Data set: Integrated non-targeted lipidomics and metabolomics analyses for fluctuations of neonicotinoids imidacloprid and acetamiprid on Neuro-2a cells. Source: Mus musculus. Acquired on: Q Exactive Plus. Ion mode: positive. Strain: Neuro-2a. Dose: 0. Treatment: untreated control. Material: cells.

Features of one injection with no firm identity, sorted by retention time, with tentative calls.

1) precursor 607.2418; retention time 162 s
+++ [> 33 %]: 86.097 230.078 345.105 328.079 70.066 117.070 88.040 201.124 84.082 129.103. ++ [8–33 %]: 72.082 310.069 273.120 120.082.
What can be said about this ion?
Fragments with one fitting formula: 129.103 C6H13N2O+, 120.082 C8H10N+, 117.070 C9H9+, 88.040 C3H6NO2+, 86.097 C5H12N+, 84.082 C5H10N+.

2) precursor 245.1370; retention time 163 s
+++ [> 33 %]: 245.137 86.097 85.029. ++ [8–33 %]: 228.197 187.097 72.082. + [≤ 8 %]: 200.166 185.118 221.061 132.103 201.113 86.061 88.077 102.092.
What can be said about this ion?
Fragments with one fitting formula: 86.097 C5H12N+, 72.082 C4H10N+.

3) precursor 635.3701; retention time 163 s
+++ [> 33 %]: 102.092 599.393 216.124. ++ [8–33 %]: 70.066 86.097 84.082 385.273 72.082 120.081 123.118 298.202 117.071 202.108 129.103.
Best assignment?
Fragments with one fitting formula: 129.103 C6H13N2O+, 123.118 C9H15+, 120.081 C8H10N+, 117.071 C9H9+, 102.092 C5H12NO+, 86.097 C5H12N+, 84.082 C5H10N+, 72.082 C4H10N+, 70.066 C4H8N+.

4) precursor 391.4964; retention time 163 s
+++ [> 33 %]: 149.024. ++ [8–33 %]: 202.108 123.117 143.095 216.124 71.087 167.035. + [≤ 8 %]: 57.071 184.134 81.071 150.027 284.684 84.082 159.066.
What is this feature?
Fragments with one fitting formula: 123.117 C9H15+, 84.082 C5H10N+, 81.071 C6H9+, 71.087 C5H11+.

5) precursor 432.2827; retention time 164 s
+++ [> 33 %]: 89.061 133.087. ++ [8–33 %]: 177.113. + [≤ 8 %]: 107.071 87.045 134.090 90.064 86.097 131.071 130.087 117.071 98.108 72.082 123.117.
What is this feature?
Likely Nonaethylene glycol, OCCOCCOCCOCCOCCOCCOCCOCCOCCO (C18H38O10, [M+NH4]+). Likely class: Organooxygen compounds.
Fragment ions: m/z 177.113 C8H17O4+ from *CCOCCOCCOCCO; m/z 133.087 C6H13O3+ from *CCOCCOCCO; m/z 107.071 C4H11O3+ from *OCCOCCO; m/z 89.061 C4H9O2+ from *CCOCCO; m/z 87.045 C4H7O2+
Structure candidates for C18H38O10 [M+NH4]+, most likely first: 0.86 Nonaethylene glycol, OCCOCCOCCOCCOCCOCCOCCOCCOCCO; 0.14 not listed

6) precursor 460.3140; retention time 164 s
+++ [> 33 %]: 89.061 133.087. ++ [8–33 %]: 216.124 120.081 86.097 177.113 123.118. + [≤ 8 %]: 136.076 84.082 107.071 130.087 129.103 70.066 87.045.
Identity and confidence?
Ion formula probably C20H46NO10+.
Fragment ions: m/z 216.124 C10H18NO4+; m/z 177.113 C8H17O4+; m/z 133.087 C6H13O3+; m/z 123.118 C9H15+; m/z 107.071 C4H11O3+; m/z 89.061 C4H9O2+; m/z 87.045 C4H7O2+

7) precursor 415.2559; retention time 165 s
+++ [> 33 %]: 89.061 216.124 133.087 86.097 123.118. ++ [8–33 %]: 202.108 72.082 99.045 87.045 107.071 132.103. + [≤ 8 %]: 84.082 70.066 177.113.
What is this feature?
Ranked ion formulas (unconfirmed): C19H35N4O6+ 0.17. Fragments with one fitting formula: 133.087 C6H13O3+, 132.103 C6H14NO2+, 123.118 C9H15+, 107.071 C4H11O3+, 99.045 C5H7O2+, 89.061 C4H9O2+, 87.045 C4H7O2+, 86.097 C5H12N+, 84.082 C5H10N+, 70.066 C4H8N+.

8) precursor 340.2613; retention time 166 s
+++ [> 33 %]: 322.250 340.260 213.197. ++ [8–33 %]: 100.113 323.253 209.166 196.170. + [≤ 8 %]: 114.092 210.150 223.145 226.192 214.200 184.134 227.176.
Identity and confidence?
C18H34N3O3+; most likely C18H33N3O3 as [M+H]+. No structure assigned.
Fragment ions: m/z 340.260 precursor; m/z 322.250 C18H32N3O2+ (H2O lost); m/z 226.192 C12H24N3O+; m/z 223.145 C12H19N2O2+; m/z 213.197 C12H25N2O+; m/z 210.150 C12H20NO2+; m/z 209.166 C12H21N2O+; m/z 196.170 C12H22NO+; m/z 114.092 C6H12NO+; m/z 100.113 C6H14N+
Structure candidates for C18H33N3O3 [M+H]+, most likely first: 0.17 O=C1CCCCCNC(=O)CCCCC(=O)NCCCCCCN1 (in silico); 0.12 O=C1CCCCCNC(=O)CCCCCNC(=O)CCCCCN1; 0.71 not listed

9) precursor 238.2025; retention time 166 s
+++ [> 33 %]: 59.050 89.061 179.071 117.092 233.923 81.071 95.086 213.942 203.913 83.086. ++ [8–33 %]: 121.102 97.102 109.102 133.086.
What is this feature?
No annotation.

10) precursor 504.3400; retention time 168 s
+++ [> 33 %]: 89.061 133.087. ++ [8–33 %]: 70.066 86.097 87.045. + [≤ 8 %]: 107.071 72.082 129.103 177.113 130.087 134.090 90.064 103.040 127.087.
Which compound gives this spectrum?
Ion formula probably C22H50NO11+.
Fragment ions: m/z 177.113 C8H17O4+; m/z 133.087 C6H13O3+; m/z 107.071 C4H11O3+; m/z 89.061 C4H9O2+; m/z 87.045 C4H7O2+

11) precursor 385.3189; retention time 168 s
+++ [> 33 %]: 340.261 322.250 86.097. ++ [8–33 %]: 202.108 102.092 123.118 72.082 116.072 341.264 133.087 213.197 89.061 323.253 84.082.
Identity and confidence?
Losses from the precursor: C2H7N to 340.261. Fragments with one fitting formula: 133.087 C6H13O3+, 123.118 C9H15+, 116.072 C5H10NO2+, 102.092 C5H12NO+, 89.061 C4H9O2+, 86.097 C5H12N+, 84.082 C5H10N+, 72.082 C4H10N+.

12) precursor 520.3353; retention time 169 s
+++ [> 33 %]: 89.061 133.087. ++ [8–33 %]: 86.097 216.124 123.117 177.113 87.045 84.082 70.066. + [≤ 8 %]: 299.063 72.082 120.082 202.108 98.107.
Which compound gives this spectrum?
Likely undecaethylene glycol, OCCOCCOCCOCCOCCOCCOCCOCCOCCOCCOCCO (C22H46O12, [M+NH4]+). Likely class: Organooxygen compounds.
Fragment ions: m/z 216.124 C10H18NO4+; m/z 202.108 C9H16NO4+; m/z 177.113 C8H17O4+ from *CCOCCOCCOCCO; m/z 133.087 C6H13O3+ from *CCOCCOCCO; m/z 123.117 C9H15+; m/z 89.061 C4H9O2+ from *CCOCCO; m/z 87.045 C4H7O2+
Structure candidates for C22H46O12 [M+NH4]+, most likely first: 0.78 undecaethylene glycol, OCCOCCOCCOCCOCCOCCOCCOCCOCCOCCOCCO; 0.22 not listed

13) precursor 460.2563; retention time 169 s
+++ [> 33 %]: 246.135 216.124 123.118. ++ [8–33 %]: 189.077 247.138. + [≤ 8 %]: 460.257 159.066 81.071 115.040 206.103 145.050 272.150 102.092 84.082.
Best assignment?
C22H38NO9+; most likely C22H37NO9 as [M+H]+. No structure assigned.
Fragment ions: m/z 460.257 precursor; m/z 272.150 C13H22NO5+; m/z 246.135 C11H20NO5+; m/z 216.124 C10H18NO4+; m/z 206.103 C8H16NO5+; m/z 189.077 C8H13O5+; m/z 159.066 C7H11O4+; m/z 145.050 C6H9O4+; m/z 123.118 C9H15+; m/z 115.040 C5H7O3+; m/z 102.092 C5H12NO+; m/z 84.082 C5H10N+; m/z 81.071 C6H9+
Structure candidates for C22H37NO9 [M+H]+, most likely first: 0.20 COC(=O)CCC(=O)OC1CC(C)(C)N(CCOC(=O)CCC(=O)OCCO)C(C)(C)C1 (in silico); 0.80 not listed

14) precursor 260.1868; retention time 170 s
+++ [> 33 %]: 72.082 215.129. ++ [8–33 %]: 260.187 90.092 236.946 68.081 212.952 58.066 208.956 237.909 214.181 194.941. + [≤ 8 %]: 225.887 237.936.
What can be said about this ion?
Ion formula probably C13H26NO4+.
Fragment ions: m/z 260.187 precursor; m/z 215.129 C11H19O4+ (C2H7N lost); m/z 214.181 C12H24NO2+ (CH2O2 lost); m/z 90.092 C4H12NO+; m/z 72.082 C4H10N+; m/z 58.066 C3H8N+

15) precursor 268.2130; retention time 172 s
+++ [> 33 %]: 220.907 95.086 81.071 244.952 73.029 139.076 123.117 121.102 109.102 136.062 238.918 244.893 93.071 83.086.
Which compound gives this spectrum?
Ion formula probably C12H30NO5+. This spectrum alone may not be enough to confirm it.
Fragment ions: m/z 139.076 C8H11O2+; m/z 123.117 C9H15+; m/z 121.102 C9H13+; m/z 109.102 C8H13+; m/z 95.086 C7H11+; m/z 93.071 C7H9+; m/z 83.086 C6H11+; m/z 81.071 C6H9+; m/z 73.029 C3H5O2+

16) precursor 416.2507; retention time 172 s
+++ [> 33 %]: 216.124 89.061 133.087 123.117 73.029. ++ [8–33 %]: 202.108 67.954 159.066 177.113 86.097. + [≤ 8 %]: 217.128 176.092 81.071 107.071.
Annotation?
Ranked ion formulas (unconfirmed): C17H38NO10+ 0.55. Under C17H38NO10+: assigned ions: 216.124 C10H18NO4+, 202.108 C9H16NO4+, 177.113 C8H17O4+, 176.092 C7H14NO4+, 159.066 C7H11O4+, 133.087 C6H13O3+, 123.117 C9H15+, 107.071 C4H11O3+, 89.061 C4H9O2+, 81.071 C6H9+, 73.029 C3H5O2+.

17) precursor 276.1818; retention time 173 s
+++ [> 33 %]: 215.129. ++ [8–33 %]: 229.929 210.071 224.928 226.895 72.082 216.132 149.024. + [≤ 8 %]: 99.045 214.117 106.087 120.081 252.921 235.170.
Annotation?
Ranked ion formulas (unconfirmed): C13H26NO5+ 0.44. Fragments with one fitting formula: 106.087 C4H12NO2+, 99.045 C5H7O2+, 72.082 C4H10N+.

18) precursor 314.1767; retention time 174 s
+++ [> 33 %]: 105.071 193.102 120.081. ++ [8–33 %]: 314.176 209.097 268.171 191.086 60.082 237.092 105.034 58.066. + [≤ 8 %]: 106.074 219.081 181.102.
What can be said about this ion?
Ranked ion formulas (unconfirmed): C19H24NO3+ 0.88. If right, neutral C19H23NO3, [M+H]+. Under C19H24NO3+: fragment formulas: 268.171 C18H22NO+, 237.092 C16H13O2+, 219.081 C16H11O+, 209.097 C15H13O+, 193.102 C15H13+, 181.102 C14H13+, 120.081 C8H10N+, 105.071 C8H9+, 105.034 C7H5O+, 60.082 C3H10N+, 58.066 C3H8N+. Losses from the precursor: CH2O2 to 268.171.

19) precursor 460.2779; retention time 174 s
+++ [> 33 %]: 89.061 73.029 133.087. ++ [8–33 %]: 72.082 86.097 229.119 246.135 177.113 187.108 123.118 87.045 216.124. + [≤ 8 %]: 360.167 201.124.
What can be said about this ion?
Fragments with one fitting formula: 133.087 C6H13O3+, 123.118 C9H15+, 89.061 C4H9O2+, 87.045 C4H7O2+, 86.097 C5H12N+, 73.029 C3H5O2+, 72.082 C4H10N+.

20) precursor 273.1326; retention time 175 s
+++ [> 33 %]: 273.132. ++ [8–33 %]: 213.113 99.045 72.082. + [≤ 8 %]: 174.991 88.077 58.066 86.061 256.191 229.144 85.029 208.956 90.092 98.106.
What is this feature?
Losses from the precursor: CO2 to 229.144, C2H4O2 to 213.113. Fragments with one fitting formula: 99.045 C5H7O2+, 90.092 C4H12NO+, 88.077 C4H10NO+, 86.061 C4H8NO+, 85.029 C4H5O2+, 58.066 C3H8N+.

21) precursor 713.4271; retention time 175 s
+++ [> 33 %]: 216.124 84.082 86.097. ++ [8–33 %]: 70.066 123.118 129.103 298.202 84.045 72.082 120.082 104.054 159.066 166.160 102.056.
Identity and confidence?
Fragments with one fitting formula: 166.160 C11H20N+, 159.066 C7H11O4+, 129.103 C6H13N2O+, 123.118 C9H15+, 120.082 C8H10N+, 102.056 C4H8NO2+, 86.097 C5H12N+, 84.082 C5H10N+, 84.045 C4H6NO+, 72.082 C4H10N+, 70.066 C4H8N+.

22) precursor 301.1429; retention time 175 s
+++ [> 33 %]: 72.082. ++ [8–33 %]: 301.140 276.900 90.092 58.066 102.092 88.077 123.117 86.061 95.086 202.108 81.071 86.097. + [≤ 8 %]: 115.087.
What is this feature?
Fragments with one fitting formula: 123.117 C9H15+, 115.087 C5H11N2O+, 102.092 C5H12NO+, 95.086 C7H11+, 90.092 C4H12NO+, 88.077 C4H10NO+, 86.097 C5H12N+, 86.061 C4H8NO+, 81.071 C6H9+, 72.082 C4H10N+.

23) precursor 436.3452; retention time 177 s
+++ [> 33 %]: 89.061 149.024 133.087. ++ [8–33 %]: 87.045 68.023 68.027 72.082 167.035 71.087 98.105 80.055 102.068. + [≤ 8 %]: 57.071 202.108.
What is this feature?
C26H46NO4+; most likely C26H42O4 as [M+NH4]+. No structure assigned. This scan alone may not settle the call.
Fragment ions: m/z 202.108 C9H16NO4+; m/z 167.035 C8H7O4+; m/z 149.024 C8H5O3+; m/z 87.045 C4H7O2+; m/z 71.087 C5H11+; m/z 57.071 C4H9+

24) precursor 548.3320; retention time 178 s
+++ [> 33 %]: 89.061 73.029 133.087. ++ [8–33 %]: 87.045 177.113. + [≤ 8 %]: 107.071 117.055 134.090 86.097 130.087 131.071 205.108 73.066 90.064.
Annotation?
C23H50NO13+; most likely C23H46O13 as [M+NH4]+. No structure assigned. Likely class: Carboxylic acids and derivatives.
Fragment ions: m/z 177.113 C8H17O4+; m/z 133.087 C6H13O3+; m/z 117.055 C5H9O3+; m/z 107.071 C4H11O3+; m/z 89.061 C4H9O2+; m/z 87.045 C4H7O2+; m/z 73.029 C3H5O2+
Structure candidates for C23H46O13 [M+NH4]+, most likely first: 0.20 O=COCCOCCOCCOCCOCCOCCOCCOCCOCCOCCOCCO (in silico); 0.80 not listed

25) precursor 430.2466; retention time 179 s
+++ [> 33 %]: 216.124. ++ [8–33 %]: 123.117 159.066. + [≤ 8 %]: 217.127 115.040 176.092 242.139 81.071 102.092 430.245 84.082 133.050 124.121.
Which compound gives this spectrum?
Likely COC(=O)CCC(=O)OCCN1C(C)(C)CC(OC(=O)CCC(=O)OC)CC1(C)C (C21H35NO8, [M+H]+). Likely class: Carboxylic acids and derivatives.
Fragment ions: m/z 430.245 precursor; m/z 242.139 C12H20NO4+; m/z 216.124 C10H18NO4+; m/z 176.092 C7H14NO4+; m/z 159.066 C7H11O4+ from *CCOC(=O)CCC(=O)OC; m/z 123.117 C9H15+; m/z 115.040 C5H7O3+ from *C(=O)CCC(=O)OC
Structure candidates for C21H35NO8 [M+H]+, most likely first: 0.78 COC(=O)CCC(=O)OCCN1C(C)(C)CC(OC(=O)CCC(=O)OC)CC1(C)C; 0.22 not listed

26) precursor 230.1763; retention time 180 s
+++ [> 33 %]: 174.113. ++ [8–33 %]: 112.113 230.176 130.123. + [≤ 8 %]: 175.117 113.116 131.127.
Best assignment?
Likely Icaridin, CCC(C)OC(=O)N1CCCCC1CCO (C12H23NO3, [M+H]+). Likely class: Piperidines.
Fragment ions: m/z 230.176 precursor; m/z 174.113 C8H16NO3+ from *OC(=O)N1CCCCC1CCO; m/z 130.123 C7H16NO+ from *N1CCCCC1CCO; m/z 112.113 C7H14N+
Structure candidates for C12H23NO3 [M+H]+, most likely first: 0.81 Icaridin, CCC(C)OC(=O)N1CCCCC1CCO; 0.19 not listed

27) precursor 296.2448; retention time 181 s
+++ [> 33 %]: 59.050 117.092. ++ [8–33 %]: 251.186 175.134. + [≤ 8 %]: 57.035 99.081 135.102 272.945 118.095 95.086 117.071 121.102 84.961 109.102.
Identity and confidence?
Ion formula probably C14H34NO5+.
Fragment ions: m/z 251.186 C12H27O5+ (C2H7N lost); m/z 135.102 C6H15O3+; m/z 117.092 C6H13O2+; m/z 99.081 C6H11O+; m/z 59.050 C3H7O+; m/z 57.035 C3H5O+
Structure candidates for C14H30O5 [M+NH4]+, most likely first: 0.06 CCOCC(C)OCC(C)OCC(C)OCC(C)O; 0.04 2-[2-[2-(2-ethoxypropoxy)propoxy]propoxy]propan-1-ol, CCOC(C)COC(C)COC(C)COC(C)CO; 0.90 not listed

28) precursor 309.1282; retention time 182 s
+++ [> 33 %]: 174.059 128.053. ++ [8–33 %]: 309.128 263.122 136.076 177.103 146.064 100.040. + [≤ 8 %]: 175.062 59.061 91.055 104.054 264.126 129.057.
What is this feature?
Likely benzylpenilloic acid, CC1(C)SC(CNC(=O)Cc2ccccc2)NC1C(=O)O (C15H20N2O3S, [M+H]+). Likely class: Carboxylic acids and derivatives.
Fragment ions: m/z 309.128 precursor; m/z 263.122 C14H19N2OS+ (CH2O2 lost); m/z 177.103 C10H13N2O+; m/z 174.059 C7H12NO2S+ from *CC1NC(C(=O)O)C(C)(C)S1; m/z 146.064 C6H12NOS+; m/z 136.076 C8H10NO+ from *NC(=O)Cc1ccccc1; m/z 128.053 C6H10NS+; m/z 100.040 C4H6NO2+
Structure candidates for C15H20N2O3S [M+H]+, most likely first: 0.77 benzylpenilloic acid, CC1(C)SC(CNC(=O)Cc2ccccc2)NC1C(=O)O; 0.23 not listed

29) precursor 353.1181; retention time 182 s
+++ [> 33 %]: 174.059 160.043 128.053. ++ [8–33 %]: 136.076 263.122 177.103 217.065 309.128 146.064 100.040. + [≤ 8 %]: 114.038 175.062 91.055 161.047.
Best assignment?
Tentatively Benzylpenicilloic acid, CC1(C)SC(C(NC(=O)Cc2ccccc2)C(=O)O)NC1C(=O)O (C16H20N2O5S, [M+H]+). Likely class: Carboxylic acids and derivatives.
Fragment ions: m/z 309.128 C15H21N2O3S+ (CO2 lost); m/z 263.122 C14H19N2OS+ (C2H2O4 lost); m/z 217.065 C8H13N2O3S+; m/z 177.103 C10H13N2O+; m/z 174.059 C7H12NO2S+; m/z 160.043 C6H10NO2S+; m/z 146.064 C6H12NOS+; m/z 136.076 C8H10NO+; m/z 128.053 C6H10NS+; m/z 114.038 C5H8NS+; m/z 100.040 C4H6NO2+; m/z 91.055 C7H7+
Structure candidates for C16H20N2O5S [M+H]+, most likely first: 0.68 Benzylpenicilloic acid, CC1(C)SC(C(NC(=O)Cc2ccccc2)C(=O)O)NC1C(=O)O; 0.07 CC1(C)C(C(=O)O)N2C(=O)C(NC(=O)Cc3ccccc3)C2[SH]1O; 0.25 not listed
